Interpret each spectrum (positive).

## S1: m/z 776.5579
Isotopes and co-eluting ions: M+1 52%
67.055 5 C5H7+
79.055 7 C6H7+
81.071 5 C6H9+
86.097 7 C5H12N+
184.074 100 C5H15NO4P+
294.317 5 C20H40N+
385.273 13 C18H42O6P+
Result: Ion formula probably C45H79NO7P+. Likely class: Glycerophospholipids. Retention 3.0 min. Energy setting: 30.

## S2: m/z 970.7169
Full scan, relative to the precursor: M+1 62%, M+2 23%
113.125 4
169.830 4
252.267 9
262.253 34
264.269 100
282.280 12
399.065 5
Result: Composition C54H100NO13+; not identified further. A better scan would help confirm this. Retention 3.0 min. Energy setting: 30.

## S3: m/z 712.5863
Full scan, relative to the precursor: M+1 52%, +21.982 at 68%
54.942 13
81.071 25 C6H9+
95.086 38 C7H11+
97.102 24 C7H13+
109.102 27 C8H13+
135.117 52 C10H15+
136.148 16
147.117 52 C11H15+
161.133 38 C12H17+
175.148 32 C13H19+
367.336 40
369.353 100 C27H45+
Result: Ion formula probably C45H78NO5+. Retention 3.0 min. Energy setting: 30.

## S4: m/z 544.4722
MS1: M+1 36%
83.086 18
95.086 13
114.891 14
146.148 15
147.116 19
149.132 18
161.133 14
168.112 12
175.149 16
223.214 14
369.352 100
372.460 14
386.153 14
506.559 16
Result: Ion formula probably C35H62NO3+. Retention 3.0 min. Energy setting: 30.

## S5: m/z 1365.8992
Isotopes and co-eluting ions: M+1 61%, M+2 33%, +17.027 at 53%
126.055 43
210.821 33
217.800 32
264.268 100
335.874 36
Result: Ion formula probably C70H129N2O23+. A better scan would help confirm this. Retention 3.1 min. Energy setting: 30.

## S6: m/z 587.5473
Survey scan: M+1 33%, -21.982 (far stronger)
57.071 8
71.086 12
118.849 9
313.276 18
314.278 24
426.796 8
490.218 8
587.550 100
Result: Composition C36H72N2NaO2+; not identified further. Another ion of the same compound would help confirm this. Retention 3.1 min. Energy setting: 30.

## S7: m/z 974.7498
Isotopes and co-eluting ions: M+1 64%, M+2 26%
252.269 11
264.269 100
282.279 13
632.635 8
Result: Composition C54H104NO13+; not identified further. Retention 3.1 min. Energy setting: 30.

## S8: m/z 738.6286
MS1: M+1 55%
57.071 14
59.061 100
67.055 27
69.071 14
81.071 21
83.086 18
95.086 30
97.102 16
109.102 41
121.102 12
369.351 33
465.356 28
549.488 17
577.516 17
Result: Low-mass fragments fit 121.102 C9H13+, 109.102 C8H13+, 97.102 C7H13+, 95.086 C7H11+, 83.086 C6H11+, 81.071 C6H9+, 67.055 C5H7+. Retention 3.1 min. Energy setting: 30.

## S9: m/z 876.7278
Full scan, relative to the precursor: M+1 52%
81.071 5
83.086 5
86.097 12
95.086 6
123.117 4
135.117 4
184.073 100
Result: Low-mass fragments fit 95.086 C7H11+, 86.097 C5H12N+, 81.071 C6H9+. Retention 3.1 min. Energy setting: 30.

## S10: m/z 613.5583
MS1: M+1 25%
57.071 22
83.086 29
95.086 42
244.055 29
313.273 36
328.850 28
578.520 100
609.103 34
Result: Composition C37H74NO5+; not identified further. What was isolated is the M+1 isotope of that ion. Retention 3.2 min. Energy setting: 30.

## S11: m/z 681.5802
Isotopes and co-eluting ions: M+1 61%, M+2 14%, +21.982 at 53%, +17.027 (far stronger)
81.071 18 C6H9+
88.113 98
95.086 22 C7H11+
109.102 27 C8H13+
111.117 13 C8H15+
121.101 13 C9H13+
135.117 28 C10H15+
147.117 39 C11H15+
161.132 51
175.149 20 C13H19+
215.180 18 C16H23+
243.212 16 C18H27+
369.353 100 C27H45+
568.724 12
Result: Ion formula probably C45H77O4+. Retention 3.2 min. Energy setting: 30.

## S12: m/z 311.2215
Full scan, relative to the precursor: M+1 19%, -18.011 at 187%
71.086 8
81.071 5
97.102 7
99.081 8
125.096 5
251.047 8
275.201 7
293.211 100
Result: Ion C18H31O4+, likely [M+H]+ of C18H30O4; structure open. Retention 3.2 min. Energy setting: 30.

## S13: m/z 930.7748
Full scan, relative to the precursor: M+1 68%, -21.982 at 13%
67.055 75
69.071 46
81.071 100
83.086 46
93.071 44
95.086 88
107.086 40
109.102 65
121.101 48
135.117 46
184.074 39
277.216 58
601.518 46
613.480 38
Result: Low-mass fragments fit 135.117 C10H15+, 121.101 C9H13+, 109.102 C8H13+, 107.086 C8H11+, 95.086 C7H11+, 93.071 C7H9+, 83.086 C6H11+, 81.071 C6H9+, 69.071 C5H9+. Retention 3.2 min. Energy setting: 30.

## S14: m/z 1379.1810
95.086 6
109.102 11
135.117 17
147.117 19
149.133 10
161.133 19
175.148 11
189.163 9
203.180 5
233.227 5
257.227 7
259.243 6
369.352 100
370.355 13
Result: Ion formula probably C90H156NO8+. Another ion of the same compound would help confirm this. Retention 3.2 min. Energy setting: 30.

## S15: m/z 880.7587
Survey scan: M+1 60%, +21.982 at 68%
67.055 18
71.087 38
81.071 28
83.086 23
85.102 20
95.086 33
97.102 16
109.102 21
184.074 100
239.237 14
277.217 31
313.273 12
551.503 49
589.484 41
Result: Low-mass fragments fit 109.102 C8H13+, 97.102 C7H13+, 95.086 C7H11+, 85.102 C6H13+, 83.086 C6H11+, 81.071 C6H9+, 71.087 C5H11+, 67.055 C5H7+. Retention 3.3 min. Energy setting: 30.

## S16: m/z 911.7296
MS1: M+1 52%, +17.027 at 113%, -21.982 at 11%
67.055 6 C5H7+
89.106 5
335.220 23 C18H32NaO4+
428.366 5
610.216 5
629.476 8 C37H66NaO6+
655.488 23
771.970 7
911.732 100 C55H100NaO8+ (precursor)
Result: Ion formula probably C55H100NaO8+. Retention 3.3 min. Energy setting: 30.

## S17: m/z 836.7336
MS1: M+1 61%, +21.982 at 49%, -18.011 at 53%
67.055 33 C5H7+
71.086 47 C5H11+
81.071 55 C6H9+
83.086 30 C6H11+
85.102 41 C6H13+
95.086 100 C7H11+
109.102 63 C8H13+
123.117 32 C9H15+
261.221 47
521.458 40 C33H61O4+
523.472 48
545.452 30
549.487 51
573.485 38
Result: Ion C51H98NO7+, likely [M+NH4]+ of C51H94O7; structure open. A better scan would help confirm this. Retention 3.3 min. Energy setting: 30.

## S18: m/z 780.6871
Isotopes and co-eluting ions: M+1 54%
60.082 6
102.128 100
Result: Low-mass fragments fit 102.128 C6H16N+, 60.082 C3H10N+. Retention 3.3 min. Energy setting: 30.

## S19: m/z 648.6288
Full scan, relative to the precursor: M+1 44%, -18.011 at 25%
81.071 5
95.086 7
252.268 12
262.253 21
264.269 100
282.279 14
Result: Composition C42H82NO3+; not identified further. A better scan would help confirm this. Retention 3.3 min. Energy setting: 30.

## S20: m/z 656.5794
57.071 20 C4H9+
81.071 22 C6H9+
85.102 19 C6H13+
95.086 31 C7H11+
109.102 32 C8H13+
121.101 16 C9H13+
147.117 34 C11H15+
149.133 16 C11H17+
161.133 22 C12H17+
369.352 100
370.353 20
383.317 27 C23H43O4+
385.350 19
439.378 22
Result: Composition C39H78NO6+; not identified further. Likely class: Glycerolipids. A better scan would help confirm this. The spectrum may be mixed. Retention 3.3 min. Energy setting: 30.

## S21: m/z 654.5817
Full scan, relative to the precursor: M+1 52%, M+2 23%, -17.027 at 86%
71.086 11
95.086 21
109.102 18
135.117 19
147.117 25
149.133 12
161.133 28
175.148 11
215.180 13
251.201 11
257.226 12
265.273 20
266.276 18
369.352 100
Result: Low-mass fragments fit 149.133 C11H17+, 147.117 C11H15+, 135.117 C10H15+, 109.102 C8H13+, 95.086 C7H11+, 71.086 C5H11+. Retention 3.3 min. Energy setting: 30.

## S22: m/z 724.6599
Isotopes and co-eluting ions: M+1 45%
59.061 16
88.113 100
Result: Low-mass fragments fit 88.113 C5H14N+. Candidate ion formulas, none certain: C48H86NO3+ (score 0.83, explains 62%). Retention 3.3 min. Energy setting: 30.

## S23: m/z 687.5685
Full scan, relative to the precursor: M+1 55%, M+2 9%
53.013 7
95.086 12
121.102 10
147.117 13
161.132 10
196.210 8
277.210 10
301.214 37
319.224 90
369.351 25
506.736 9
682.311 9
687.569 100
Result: Composition C42H80KO4+; not identified further. Another ion of the same compound would help confirm this. Retention 3.3 min. Energy setting: 30.

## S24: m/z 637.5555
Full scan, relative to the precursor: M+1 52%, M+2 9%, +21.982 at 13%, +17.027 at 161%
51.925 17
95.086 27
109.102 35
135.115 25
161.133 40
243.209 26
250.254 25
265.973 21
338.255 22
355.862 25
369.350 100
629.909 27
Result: Low-mass fragments fit 161.133 C12H17+, 109.102 C8H13+, 95.086 C7H11+. Retention 3.3 min. Energy setting: 30.

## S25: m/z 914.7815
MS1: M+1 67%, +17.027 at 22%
67.055 54 C5H7+
69.071 45 C5H9+
81.071 100 C6H9+
93.071 47 C7H9+
95.086 100 C7H11+
107.086 41 C8H11+
109.102 60 C8H13+
119.086 41 C9H11+
121.101 66 C9H13+
133.102 47 C10H13+
135.117 38 C10H15+
147.117 40 C11H15+
259.205 42
261.221 46
Result: Ion C57H104NO7+, likely [M+NH4]+ of C57H100O7; structure open. Likely class: Glycerolipids. Retention 3.3 min. Energy setting: 30.

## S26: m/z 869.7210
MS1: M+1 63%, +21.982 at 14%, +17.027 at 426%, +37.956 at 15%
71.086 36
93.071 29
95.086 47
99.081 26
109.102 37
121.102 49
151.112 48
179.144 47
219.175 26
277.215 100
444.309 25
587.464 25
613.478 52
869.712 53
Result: Low-mass fragments fit 121.102 C9H13+, 109.102 C8H13+, 99.081 C6H11O+, 95.086 C7H11+, 93.071 C7H9+, 71.086 C5H11+. Retention 3.4 min. Energy setting: 30.

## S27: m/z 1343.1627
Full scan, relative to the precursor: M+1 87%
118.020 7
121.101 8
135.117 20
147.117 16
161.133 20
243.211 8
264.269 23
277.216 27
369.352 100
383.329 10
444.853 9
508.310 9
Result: Composition C90H152NO6+; not identified further. Another ion of the same compound would help confirm this. Retention 3.4 min. Energy setting: 30.

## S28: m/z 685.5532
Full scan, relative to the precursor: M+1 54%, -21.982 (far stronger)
57.071 23 C4H9+
71.086 23 C5H11+
81.071 23 C6H9+
95.086 26 C7H11+
109.102 30 C8H13+
121.101 16 C9H13+
135.117 36 C10H15+
147.117 29 C11H15+
161.132 32 C12H17+
162.136 15
317.209 81
369.353 100
370.356 77
685.549 44 C45H74NaO3+ (precursor)
Result: [M+Na]+ of C45H74O3; a weak lead is CCCc1oc(CCCCCCCCC(=O)OC2CCC3(C)C(=CCC4C3CCC3(C)C(C(C)CCCC(C)C)CCC43)C2)c(C)c1C or something close to it. Likely class: Steroids and steroid derivatives. Another ion of the same compound would help confirm this. Retention 3.4 min. Energy setting: 30.

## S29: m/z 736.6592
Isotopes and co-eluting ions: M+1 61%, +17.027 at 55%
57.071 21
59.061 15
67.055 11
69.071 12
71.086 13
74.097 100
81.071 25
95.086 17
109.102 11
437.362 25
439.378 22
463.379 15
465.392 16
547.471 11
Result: Low-mass fragments fit 109.102 C8H13+, 95.086 C7H11+, 81.071 C6H9+, 74.097 C4H12N+, 71.086 C5H11+, 69.071 C5H9+, 67.055 C5H7+, 59.061 C2H7N2+. Retention 3.4 min. Energy setting: 30.

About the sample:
Sample origin: Homo sapiens
Acquired on: Thermo Q Exactive Orbitrap
Method: reversed-phase C18, positive mode
Extract: methanol
Clinical group: healthy control
Material: whole blood
Sample metadata: chromatography: Reversed phase; Phenomenex Kinetex C18 (30 x 2.1mm,1.7um); disease state: Healthy control
Project: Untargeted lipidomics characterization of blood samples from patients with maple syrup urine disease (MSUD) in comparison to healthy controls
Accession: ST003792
